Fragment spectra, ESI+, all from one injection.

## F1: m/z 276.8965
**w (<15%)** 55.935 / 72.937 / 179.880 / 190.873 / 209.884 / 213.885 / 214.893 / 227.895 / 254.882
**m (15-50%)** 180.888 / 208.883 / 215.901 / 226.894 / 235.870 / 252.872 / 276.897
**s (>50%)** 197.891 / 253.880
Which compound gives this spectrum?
Likely inorganic or metal-containing ion. Confidence 0.80. RT = 12.4 min

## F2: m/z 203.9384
**w (<15%)** 94.912 / 98.050 / 180.888
**m (15-50%)** 185.927 [C4H3Cl3NO+ (H2O lost)]
**s (>50%)** 203.938 [C4H5Cl3NO2+ precursor]
What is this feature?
Ion formula probably C4H5Cl3NO2+. This scan alone may not settle the call. Confidence 0.72. RT = 12.4 min

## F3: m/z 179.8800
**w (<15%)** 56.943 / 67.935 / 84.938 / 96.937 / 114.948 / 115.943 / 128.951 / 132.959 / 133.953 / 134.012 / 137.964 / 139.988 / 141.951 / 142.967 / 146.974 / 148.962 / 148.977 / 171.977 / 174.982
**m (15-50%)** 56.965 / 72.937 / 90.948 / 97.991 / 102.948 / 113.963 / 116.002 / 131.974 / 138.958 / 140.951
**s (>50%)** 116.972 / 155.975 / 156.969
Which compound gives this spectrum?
Likely inorganic or metal-containing ion. Confidence 0.80. RT = 12.2 min

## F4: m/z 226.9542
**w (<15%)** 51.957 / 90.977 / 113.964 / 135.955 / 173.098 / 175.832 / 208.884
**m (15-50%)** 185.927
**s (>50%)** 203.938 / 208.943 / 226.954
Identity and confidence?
Likely inorganic or metal-containing ion. Confidence 0.80. RT = 12.2 min

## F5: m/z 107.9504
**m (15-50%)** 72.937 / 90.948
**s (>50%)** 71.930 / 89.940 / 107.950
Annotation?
Likely inorganic or metal-containing ion. Confidence 0.80. RT = 12.4 min

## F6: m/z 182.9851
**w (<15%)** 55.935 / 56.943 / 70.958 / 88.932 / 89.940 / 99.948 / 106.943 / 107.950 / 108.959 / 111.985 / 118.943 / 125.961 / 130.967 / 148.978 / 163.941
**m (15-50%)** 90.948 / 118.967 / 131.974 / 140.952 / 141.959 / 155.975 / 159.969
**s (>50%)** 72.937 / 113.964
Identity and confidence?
Likely inorganic or metal-containing ion. Confidence 0.80. RT = 12.4 min

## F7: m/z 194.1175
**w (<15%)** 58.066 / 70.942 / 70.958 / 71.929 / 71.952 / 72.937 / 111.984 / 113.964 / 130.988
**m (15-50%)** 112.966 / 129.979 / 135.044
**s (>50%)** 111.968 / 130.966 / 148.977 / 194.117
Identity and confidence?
Ion formula C11H16NO2+; adduct and structure open. Much of the strong signal is not assigned to this ion. RT = 12.2 min

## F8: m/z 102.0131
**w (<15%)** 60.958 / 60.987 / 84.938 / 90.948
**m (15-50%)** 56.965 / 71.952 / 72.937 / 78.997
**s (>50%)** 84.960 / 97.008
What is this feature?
Likely inorganic or metal-containing ion. Confidence 0.80. RT = 12.3 min

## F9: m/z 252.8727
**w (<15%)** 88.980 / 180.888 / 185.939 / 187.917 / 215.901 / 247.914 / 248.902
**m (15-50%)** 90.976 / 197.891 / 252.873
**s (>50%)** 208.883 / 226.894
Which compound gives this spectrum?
Likely inorganic or metal-containing ion. Confidence 0.80. RT = 12.2 min

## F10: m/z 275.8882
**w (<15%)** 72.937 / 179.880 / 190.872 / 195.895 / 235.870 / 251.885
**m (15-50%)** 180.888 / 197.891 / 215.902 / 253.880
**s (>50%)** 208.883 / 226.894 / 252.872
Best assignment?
Likely inorganic or metal-containing ion. Confidence 0.80. RT = 12.4 min

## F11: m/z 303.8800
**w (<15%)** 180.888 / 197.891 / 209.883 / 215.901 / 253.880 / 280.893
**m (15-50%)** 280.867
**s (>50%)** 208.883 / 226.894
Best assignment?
Likely inorganic or metal-containing ion. Confidence 0.80. RT = 12.4 min

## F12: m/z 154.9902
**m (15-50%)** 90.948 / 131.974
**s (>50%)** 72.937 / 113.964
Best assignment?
Likely inorganic or metal-containing ion. Confidence 0.80. RT = 12.3 min

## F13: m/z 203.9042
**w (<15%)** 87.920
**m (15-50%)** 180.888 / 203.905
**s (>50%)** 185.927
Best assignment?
Likely inorganic or metal-containing ion. This scan alone may not settle the call. Confidence 0.78. RT = 12.3 min

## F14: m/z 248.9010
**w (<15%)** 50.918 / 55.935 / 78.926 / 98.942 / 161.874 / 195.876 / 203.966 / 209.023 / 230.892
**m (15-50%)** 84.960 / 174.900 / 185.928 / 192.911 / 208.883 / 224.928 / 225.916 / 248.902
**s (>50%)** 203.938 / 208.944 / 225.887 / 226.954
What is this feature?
Likely inorganic or metal-containing ion. Confidence 0.80. RT = 12.4 min

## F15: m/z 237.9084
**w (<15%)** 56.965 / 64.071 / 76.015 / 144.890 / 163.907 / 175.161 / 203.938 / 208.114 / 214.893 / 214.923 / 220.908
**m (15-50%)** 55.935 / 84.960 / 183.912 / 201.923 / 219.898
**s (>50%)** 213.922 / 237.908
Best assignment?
Likely inorganic or metal-containing ion. Confidence 0.80. RT = 12.3 min

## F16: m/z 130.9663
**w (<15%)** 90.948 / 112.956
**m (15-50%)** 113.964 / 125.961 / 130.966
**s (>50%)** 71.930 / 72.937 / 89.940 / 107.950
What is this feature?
Likely inorganic or metal-containing ion. Confidence 0.80. RT = 12.3 min

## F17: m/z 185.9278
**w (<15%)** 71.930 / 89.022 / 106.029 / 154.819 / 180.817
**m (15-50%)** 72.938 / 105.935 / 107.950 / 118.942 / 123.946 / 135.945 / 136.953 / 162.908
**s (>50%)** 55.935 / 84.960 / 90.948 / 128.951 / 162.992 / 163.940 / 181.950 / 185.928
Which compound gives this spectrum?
Likely inorganic or metal-containing ion. Confidence 0.80. RT = 12.3 min

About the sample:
MS platform: Q Exactive
Run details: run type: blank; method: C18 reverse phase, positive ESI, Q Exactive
Title: ABX 3D Mouse Plates 17-21
MassIVE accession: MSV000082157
